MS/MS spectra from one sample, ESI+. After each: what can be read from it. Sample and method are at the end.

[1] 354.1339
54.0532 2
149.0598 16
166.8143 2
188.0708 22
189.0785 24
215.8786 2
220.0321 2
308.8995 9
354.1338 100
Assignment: Ion formula C20H20NO5+; adduct and structure open. (p = 1.00). tR 53 s.
Peak formulas, by exact mass: m/z 149.0598 C9H9O2+; m/z 188.0708 C11H10NO2+; m/z 189.0785 C11H11NO2+•; m/z 354.1338 C20H20NO5+ (precursor)
Structure candidates, most likely first: 0.30 Protopine, CN1CCc2cc3c(cc2C(=O)Cc2ccc4c(c2C1)OCO4)OCO3 as [M+H]+; 0.13 Hydroprotopine, C[N+]12CCc3cc4c(cc3C1(O)Cc1ccc3c(c1C2)OCO3)OCO4 as [M]+; 0.03 C[N+]12CCc3cc4c(cc3C1(O)Cc1cc3c(cc1C2)OCO3)OCO4 as [M]+; 0.54 not listed

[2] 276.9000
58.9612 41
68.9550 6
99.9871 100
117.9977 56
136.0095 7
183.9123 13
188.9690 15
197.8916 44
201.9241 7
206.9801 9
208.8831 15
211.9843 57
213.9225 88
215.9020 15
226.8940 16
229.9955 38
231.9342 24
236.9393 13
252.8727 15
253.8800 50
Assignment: Reads as inorganic or metal-containing ion. (p = 0.80). tR 56 s.

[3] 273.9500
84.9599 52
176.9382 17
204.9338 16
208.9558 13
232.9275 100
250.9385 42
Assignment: Reads as inorganic or metal-containing ion. (p = 0.80). tR 62 s.

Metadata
Instrument: Q-Exactive plus
Study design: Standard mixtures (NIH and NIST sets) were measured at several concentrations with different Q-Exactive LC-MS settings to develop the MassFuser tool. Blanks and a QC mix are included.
This injection: method: MS1 resolution 17K, TOP4; dose: concentration level 4; material: NIH standard mixture; run type: standard
Title: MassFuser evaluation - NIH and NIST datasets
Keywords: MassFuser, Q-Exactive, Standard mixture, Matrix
